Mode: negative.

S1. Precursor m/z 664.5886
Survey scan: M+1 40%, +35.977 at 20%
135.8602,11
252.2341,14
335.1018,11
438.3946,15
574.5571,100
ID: Formula candidates: C41H78NO5- (score 0.80, explains 57%). If C41H78NO5-: main product ions: 574.5571 C38H72NO2-, 438.3946 C27H52NO3-, 252.2341 C16H30NO-. Elutes at 17.9 min. Energy setting: 30.

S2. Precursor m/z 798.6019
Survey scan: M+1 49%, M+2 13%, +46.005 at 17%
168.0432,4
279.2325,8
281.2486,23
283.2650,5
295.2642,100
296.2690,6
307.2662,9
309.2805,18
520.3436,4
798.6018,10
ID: C45H85NO8P-; most likely C45H86NO8P as [M-H]-. No structure assigned. Likely class: Glycerophospholipids. Elutes at 15.6 min. Energy setting: 30.
Annotated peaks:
- 168.0432 C4H11NO4P-
- 279.2325 C18H31O2-
- 281.2486 C18H33O2-
- 283.2650 C18H35O2-
- 295.2642 C19H35O2-
- 309.2805 C20H37O2-
- 798.6018 C45H85NO8P- precursor

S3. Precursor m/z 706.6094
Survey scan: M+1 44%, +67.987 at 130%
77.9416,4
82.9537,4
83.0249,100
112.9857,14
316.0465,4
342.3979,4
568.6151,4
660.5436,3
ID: Formula candidates: C42H80N3O5- (score 0.52, explains 55%). Elutes at 17.2 min. Energy setting: 30.

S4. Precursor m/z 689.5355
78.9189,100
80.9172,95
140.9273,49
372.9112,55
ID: Reads as inorganic or metal-containing ion. Elutes at 16.6 min. Energy setting: 30.

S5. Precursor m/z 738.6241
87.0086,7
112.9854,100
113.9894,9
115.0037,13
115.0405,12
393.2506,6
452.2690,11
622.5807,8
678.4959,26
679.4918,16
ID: Unknown. Elutes at 17.2 min. Energy setting: 30.

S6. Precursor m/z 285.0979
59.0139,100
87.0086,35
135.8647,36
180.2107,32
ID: C13H17O7-; most likely C13H18O7 as [M-H]-. No structure assigned. The spectrum may be mixed. Elutes at 11.4 min. Energy setting: 30.
Annotated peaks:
- 59.0139 C2H3O2-
- 87.0086 C3H3O3-

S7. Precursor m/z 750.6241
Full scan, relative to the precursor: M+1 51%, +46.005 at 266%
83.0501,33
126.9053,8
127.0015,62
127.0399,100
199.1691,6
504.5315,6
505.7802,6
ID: No confident match or formula. Elutes at 17.2 min. Energy setting: 30.

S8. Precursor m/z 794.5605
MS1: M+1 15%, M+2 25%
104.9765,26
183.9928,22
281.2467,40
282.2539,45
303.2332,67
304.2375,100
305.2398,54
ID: Tentative composition C45H79NO8P-. What was isolated is the M+2 isotope of that ion. Elutes at 11.5 min. Energy setting: 30.

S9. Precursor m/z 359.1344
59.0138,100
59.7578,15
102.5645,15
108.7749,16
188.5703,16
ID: Tentative composition C16H23O9-. Another ion of the same compound would help confirm this. The spectrum may be mixed. Elutes at 13.2 min. Energy setting: 30.
Annotated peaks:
- 59.0138 C2H3O2-

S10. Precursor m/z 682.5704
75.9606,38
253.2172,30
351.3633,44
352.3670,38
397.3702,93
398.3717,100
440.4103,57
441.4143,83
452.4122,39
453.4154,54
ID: Not annotated. The spectrum may be mixed. Elutes at 18.2 min. Energy setting: 30.

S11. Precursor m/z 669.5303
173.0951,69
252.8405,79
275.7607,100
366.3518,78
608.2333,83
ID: Tentative composition C39H73O8-. Much of the strong signal is not assigned to this ion. Elutes at 11.8 min. Energy setting: 30.

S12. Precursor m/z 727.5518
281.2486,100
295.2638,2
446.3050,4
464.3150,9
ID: No annotation. The spectrum may be mixed. Elutes at 16.5 min. Energy setting: 30.

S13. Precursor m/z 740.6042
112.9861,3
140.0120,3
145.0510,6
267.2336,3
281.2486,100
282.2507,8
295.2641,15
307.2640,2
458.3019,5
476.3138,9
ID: Formula candidates: C43H82NO8- (score 0.84, explains 63%). If right, neutral C41H79NO6, [M+CH3COO]-. If C43H82NO8-: assigned ions: 295.2641 C19H35O2-, 281.2486 C18H33O2-, 145.0510 C6H9O4-. The spectrum may be mixed. Elutes at 15.9 min. Energy setting: 30.

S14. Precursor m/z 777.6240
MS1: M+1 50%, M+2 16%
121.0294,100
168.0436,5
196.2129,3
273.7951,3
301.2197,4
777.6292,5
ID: Tentative composition C47H85O8-. Elutes at 15.2 min. Energy setting: 30.
Annotated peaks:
- 121.0294 C7H5O2-
- 777.6292 C47H85O8- precursor

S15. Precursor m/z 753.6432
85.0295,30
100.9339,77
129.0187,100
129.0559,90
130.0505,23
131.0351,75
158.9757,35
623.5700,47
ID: Unknown. The spectrum may be mixed. Elutes at 17.3 min. Energy setting: 30.

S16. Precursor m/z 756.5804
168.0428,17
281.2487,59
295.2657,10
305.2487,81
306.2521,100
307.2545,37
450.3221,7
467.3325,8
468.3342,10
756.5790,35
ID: Tentative composition C43H81NO7P-. What was isolated is the M+2 isotope of that ion. Elutes at 16.1 min. Energy setting: 30.

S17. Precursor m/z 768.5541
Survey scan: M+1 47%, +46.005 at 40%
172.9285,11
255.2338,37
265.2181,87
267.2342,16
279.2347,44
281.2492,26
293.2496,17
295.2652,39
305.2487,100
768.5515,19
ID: Probably PE 38:3, C43H80NO8P, as [M-H]-. Elutes at 12.3 min. Energy setting: 30.
Annotated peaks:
- 255.2338 C16H31O2-
- 265.2181 C17H29O2-
- 281.2492 C18H33O2-
- 295.2652 C19H35O2-
- 305.2487 C20H33O2-
- 768.5515 C43H79NO8P- precursor

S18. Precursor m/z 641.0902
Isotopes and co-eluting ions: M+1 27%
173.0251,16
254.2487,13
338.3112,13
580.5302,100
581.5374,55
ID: Reads as inorganic or metal-containing ion. Elutes at 14.8 min. Energy setting: 30.

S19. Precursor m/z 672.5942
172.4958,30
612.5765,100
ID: Tentative composition C40H80NO6-. What was isolated is the M+2 isotope of that ion. Elutes at 16.6 min. Energy setting: 30.

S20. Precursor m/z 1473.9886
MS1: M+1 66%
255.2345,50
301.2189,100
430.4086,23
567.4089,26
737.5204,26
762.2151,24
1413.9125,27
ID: Tentative composition C82H143N2O16P2-. Another ion of the same compound would help confirm this. Elutes at 10.1 min. Energy setting: 30.

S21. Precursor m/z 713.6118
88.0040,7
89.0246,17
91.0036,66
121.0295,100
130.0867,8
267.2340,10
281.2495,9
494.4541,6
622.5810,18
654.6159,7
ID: Formula candidates: C43H85O5S- (score 0.08, explains 56%). Elutes at 17.2 min. Energy setting: 30.

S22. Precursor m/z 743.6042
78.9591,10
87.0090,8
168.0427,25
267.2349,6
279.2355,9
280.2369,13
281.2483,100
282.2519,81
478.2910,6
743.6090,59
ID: C42H84N2O6P-; most likely C42H85N2O6P as [M-H]-. No structure assigned. The spectrum may be mixed. Elutes at 15.3 min. Energy setting: 30.
Annotated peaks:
- 78.9591 O3P-
- 87.0090 C3H3O3-
- 168.0427 C4H11NO4P-
- 281.2483 C18H33O2-
- 743.6090 C42H84N2O6P- precursor

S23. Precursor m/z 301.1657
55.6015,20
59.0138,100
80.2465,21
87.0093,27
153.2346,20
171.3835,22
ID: Ion formula C15H25O6-; adduct and structure open. The spectrum may be mixed. Elutes at 14.6 min. Energy setting: 30.
Annotated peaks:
- 59.0138 C2H3O2-
- 87.0093 C3H3O3-

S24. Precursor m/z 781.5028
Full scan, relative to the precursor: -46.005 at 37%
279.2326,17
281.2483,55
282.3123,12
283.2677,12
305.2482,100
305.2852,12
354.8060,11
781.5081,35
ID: Tentative composition C43H74O10P-. Another ion of the same compound would help confirm this. Elutes at 10.4 min. Energy setting: 30.
Annotated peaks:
- 279.2326 C18H31O2-
- 281.2483 C18H33O2-
- 305.2482 C20H33O2-
- 305.2852 C21H37O-
- 781.5081 C43H74O10P- precursor

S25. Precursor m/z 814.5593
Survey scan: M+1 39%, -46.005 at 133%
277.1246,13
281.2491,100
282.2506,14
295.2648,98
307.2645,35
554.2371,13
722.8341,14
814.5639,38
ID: Tentative composition C44H81NO10P-. Elutes at 12.4 min. Energy setting: 30.
Annotated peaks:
- 281.2491 C18H33O2-
- 295.2648 C19H35O2-
- 307.2645 C20H35O2-
- 814.5639 C44H81NO10P- precursor

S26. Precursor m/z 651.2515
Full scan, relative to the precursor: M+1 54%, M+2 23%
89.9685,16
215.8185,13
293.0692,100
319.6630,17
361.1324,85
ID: Formula candidates: C29H47O12S2- (score 0.10, explains 62%). Elutes at 11.0 min. Energy setting: 30.

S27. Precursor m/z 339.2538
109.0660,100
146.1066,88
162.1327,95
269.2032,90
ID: Ion formula C20H35O4-; adduct and structure open. The spectrum may be mixed. Elutes at 13.2 min. Energy setting: 30.

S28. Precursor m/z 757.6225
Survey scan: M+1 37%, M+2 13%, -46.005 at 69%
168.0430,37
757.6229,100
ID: Tentative composition C43H86N2O6P-. Another ion of the same compound would help confirm this. Elutes at 16.0 min. Energy setting: 30.
Annotated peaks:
- 168.0430 C4H11NO4P-
- 757.6229 C43H86N2O6P- precursor

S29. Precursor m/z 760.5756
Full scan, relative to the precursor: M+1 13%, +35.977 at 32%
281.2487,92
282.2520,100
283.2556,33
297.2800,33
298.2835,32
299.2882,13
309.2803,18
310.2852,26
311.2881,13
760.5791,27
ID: Tentative composition C42H81NO8P-. What was isolated is the M+2 isotope of that ion. Elutes at 16.3 min. Energy setting: 30.

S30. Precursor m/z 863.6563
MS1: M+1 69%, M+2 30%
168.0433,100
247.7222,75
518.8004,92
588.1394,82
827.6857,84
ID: Ion formula C47H93NO10P-; adduct and structure open. What was isolated is the M+1 isotope of that ion. Elutes at 17.9 min. Energy setting: 30.

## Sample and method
Organism: Caenorhabditis elegans
MS platform: Thermo Orbitrap ID-X Tribrid
Study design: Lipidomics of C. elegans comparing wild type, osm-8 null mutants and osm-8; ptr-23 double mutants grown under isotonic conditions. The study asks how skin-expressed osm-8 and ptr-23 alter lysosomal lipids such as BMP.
Material: whole worms (day 1 adults)
Time: day 1 adult
Method: negative mode lipidomics, C18
Medium: NGM plates with OP50, 51 mM NaCl
Genotype: wild type
Study: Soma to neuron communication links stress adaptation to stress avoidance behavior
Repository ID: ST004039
